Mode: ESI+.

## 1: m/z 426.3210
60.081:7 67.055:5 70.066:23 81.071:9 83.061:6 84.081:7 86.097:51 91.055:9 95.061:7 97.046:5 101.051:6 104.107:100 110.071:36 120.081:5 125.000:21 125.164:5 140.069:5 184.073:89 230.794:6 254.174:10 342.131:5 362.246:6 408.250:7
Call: Low-mass fragments fit 104.107 C5H14NO+, 91.055 C7H7+, 86.097 C5H12N+, 81.071 C6H9+, 70.066 C4H8N+. Retention 222 s.

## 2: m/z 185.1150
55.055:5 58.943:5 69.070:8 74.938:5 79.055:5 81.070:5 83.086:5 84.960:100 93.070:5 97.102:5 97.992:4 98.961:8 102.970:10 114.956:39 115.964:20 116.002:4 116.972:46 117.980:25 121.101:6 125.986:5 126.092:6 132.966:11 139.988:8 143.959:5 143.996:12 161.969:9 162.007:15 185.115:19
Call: Reads as inorganic or metal-containing ion. This scan alone may not settle the call. Retention 222 s.

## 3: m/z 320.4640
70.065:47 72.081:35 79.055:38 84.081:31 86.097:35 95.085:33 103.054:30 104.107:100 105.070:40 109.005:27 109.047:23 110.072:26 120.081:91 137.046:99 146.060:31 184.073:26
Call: Low-mass fragments fit 105.070 C8H9+, 104.107 C5H14NO+, 79.055 C6H7+, 72.081 C4H10N+, 70.065 C4H8N+. Retention 223 s.

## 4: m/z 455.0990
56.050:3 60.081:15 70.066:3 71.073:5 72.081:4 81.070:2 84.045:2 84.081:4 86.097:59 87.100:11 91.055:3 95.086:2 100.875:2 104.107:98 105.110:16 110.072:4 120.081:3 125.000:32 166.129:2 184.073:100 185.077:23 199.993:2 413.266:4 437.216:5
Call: Low-mass fragments fit 104.107 C5H14NO+, 86.097 C5H12N+, 60.081 C3H10N+. Retention 223 s.

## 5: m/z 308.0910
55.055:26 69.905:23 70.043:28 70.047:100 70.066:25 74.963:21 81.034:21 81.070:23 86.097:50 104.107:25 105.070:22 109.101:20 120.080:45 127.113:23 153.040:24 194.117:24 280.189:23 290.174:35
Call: Low-mass fragments fit 104.107 C5H14NO+, 86.097 C5H12N+, 81.070 C6H9+, 70.066 C4H8N+, 55.055 C4H7+. Retention 223 s.

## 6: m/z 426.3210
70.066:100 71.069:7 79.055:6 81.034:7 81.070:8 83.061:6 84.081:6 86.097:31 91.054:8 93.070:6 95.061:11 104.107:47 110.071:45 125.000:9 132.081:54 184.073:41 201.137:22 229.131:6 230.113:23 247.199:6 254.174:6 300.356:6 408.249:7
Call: Low-mass fragments fit 104.107 C5H14NO+, 95.061 C5H7N2+, 86.097 C5H12N+, 81.070 C6H9+, 70.066 C4H8N+. Retention 224 s.

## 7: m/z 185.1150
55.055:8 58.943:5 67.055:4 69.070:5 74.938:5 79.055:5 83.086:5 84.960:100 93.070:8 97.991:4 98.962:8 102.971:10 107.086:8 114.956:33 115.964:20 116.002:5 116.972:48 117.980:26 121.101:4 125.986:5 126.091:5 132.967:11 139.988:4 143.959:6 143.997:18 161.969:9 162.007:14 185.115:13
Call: Reads as inorganic or metal-containing ion. This scan alone may not settle the call. Retention 224 s.

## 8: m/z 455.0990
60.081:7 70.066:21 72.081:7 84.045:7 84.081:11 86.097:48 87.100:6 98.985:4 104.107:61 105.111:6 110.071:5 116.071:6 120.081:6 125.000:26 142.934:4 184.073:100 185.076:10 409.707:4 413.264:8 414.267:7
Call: Low-mass fragments fit 104.107 C5H14NO+, 86.097 C5H12N+, 84.081 C5H10N+, 84.045 C4H6NO+, 70.066 C4H8N+. Retention 224 s.

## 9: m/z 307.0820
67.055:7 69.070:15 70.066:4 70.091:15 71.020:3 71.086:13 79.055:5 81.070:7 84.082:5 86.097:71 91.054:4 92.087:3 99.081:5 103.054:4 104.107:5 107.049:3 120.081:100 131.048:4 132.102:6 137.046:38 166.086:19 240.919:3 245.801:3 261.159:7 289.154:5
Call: Tentative composition C16H11N4O3+. This spectrum alone may not be enough to confirm it. Retention 225 s.

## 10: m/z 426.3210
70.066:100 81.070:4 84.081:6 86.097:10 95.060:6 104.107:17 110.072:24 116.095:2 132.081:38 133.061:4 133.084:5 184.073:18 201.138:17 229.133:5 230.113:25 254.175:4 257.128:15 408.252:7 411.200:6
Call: Low-mass fragments fit 104.107 C5H14NO+, 95.060 C5H7N2+, 86.097 C5H12N+, 84.081 C5H10N+, 70.066 C4H8N+. Retention 225 s.

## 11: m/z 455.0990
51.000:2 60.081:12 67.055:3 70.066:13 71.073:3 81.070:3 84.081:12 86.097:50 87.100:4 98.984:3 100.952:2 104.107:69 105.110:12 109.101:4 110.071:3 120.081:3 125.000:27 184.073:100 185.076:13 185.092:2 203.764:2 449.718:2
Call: Low-mass fragments fit 104.107 C5H14NO+, 86.097 C5H12N+, 84.081 C5H10N+, 70.066 C4H8N+, 60.081 C3H10N+. Retention 226 s.

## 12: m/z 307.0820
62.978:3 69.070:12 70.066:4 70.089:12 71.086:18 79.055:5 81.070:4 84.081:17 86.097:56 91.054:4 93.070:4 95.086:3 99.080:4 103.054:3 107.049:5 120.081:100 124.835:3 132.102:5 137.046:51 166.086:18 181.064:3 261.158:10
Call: Tentative composition C16H11N4O3+. This spectrum alone may not be enough to confirm it. Retention 226 s.

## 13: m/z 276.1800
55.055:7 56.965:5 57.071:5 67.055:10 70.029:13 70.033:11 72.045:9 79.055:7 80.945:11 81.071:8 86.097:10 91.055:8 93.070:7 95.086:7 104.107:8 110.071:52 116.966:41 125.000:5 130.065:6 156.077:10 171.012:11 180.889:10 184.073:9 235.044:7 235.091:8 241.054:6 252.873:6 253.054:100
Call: Low-mass fragments fit 86.097 C5H12N+, 81.071 C6H9+, 72.045 C3H6NO+, 70.029 C3H4NO+, 67.055 C5H7+. Retention 227 s.

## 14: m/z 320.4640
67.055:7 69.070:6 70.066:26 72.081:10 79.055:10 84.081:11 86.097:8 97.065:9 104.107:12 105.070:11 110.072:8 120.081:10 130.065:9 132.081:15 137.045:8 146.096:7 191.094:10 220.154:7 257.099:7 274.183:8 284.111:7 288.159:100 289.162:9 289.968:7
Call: Low-mass fragments fit 105.070 C8H9+, 104.107 C5H14NO+, 84.081 C5H10N+, 79.055 C6H7+, 70.066 C4H8N+. Retention 227 s.

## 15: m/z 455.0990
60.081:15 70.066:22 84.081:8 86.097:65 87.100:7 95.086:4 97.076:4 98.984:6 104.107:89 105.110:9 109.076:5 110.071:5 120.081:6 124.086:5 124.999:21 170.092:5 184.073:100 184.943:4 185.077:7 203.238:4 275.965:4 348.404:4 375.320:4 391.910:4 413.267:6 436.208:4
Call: Low-mass fragments fit 104.107 C5H14NO+, 86.097 C5H12N+, 84.081 C5H10N+, 70.066 C4H8N+, 60.081 C3H10N+. Retention 227 s.

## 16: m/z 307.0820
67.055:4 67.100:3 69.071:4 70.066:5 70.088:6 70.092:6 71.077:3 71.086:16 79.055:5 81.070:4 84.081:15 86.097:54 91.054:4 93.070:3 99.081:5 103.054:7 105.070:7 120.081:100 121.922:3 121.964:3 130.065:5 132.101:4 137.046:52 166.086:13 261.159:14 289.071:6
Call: Tentative composition C16H11N4O3+. This spectrum alone may not be enough to confirm it. Retention 227 s.

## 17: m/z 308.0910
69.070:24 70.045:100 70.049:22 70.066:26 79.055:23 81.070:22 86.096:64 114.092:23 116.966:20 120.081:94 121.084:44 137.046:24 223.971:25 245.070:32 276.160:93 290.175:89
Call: Low-mass fragments fit 86.096 C5H12N+, 81.070 C6H9+, 79.055 C6H7+, 70.066 C4H8N+, 69.070 C5H9+. Retention 227 s.

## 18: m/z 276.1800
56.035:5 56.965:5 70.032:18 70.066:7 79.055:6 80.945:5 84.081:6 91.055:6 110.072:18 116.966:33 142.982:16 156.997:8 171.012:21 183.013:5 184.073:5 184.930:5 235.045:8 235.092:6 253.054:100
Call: Low-mass fragments fit 91.055 C7H7+, 84.081 C5H10N+, 79.055 C6H7+, 70.066 C4H8N+. Retention 228 s.

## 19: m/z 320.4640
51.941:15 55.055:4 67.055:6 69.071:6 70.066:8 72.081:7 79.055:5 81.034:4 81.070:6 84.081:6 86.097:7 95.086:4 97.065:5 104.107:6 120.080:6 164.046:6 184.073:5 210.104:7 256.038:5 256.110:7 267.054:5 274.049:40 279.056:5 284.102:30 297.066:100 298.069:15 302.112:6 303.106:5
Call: Low-mass fragments fit 86.097 C5H12N+, 81.070 C6H9+, 72.081 C4H10N+, 70.066 C4H8N+, 67.055 C5H7+. Retention 228 s.

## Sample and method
Organism or sample type: Papio
Acquired on: Q Exactive
Preparation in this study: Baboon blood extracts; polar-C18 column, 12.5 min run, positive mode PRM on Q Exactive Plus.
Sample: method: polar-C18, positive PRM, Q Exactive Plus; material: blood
Title: Massive UTEP BB Pos PRM 04192019
